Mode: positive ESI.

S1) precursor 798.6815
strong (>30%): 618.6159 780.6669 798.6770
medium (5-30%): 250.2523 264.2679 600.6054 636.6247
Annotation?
Ion formula C47H92NO8+; adduct and structure open. Retention 492 s.

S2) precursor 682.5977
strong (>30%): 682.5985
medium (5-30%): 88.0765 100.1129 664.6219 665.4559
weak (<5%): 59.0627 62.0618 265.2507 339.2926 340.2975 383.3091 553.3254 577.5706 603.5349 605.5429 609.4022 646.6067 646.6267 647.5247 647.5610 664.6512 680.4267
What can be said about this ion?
Small ions: 100.1129 C6H14N+, 88.0765 C4H10NO+. Retention 485 s.

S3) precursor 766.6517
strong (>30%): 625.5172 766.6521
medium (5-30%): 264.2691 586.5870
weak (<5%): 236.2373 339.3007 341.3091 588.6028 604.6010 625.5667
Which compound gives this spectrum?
Tentative composition C46H88NO7+. This ion alone may not settle the call. Retention 479 s.

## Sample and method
Sample origin: Homo sapiens
Method: positive mode QTOF
Strain: HepG2
Material: cultured liver cells
Project: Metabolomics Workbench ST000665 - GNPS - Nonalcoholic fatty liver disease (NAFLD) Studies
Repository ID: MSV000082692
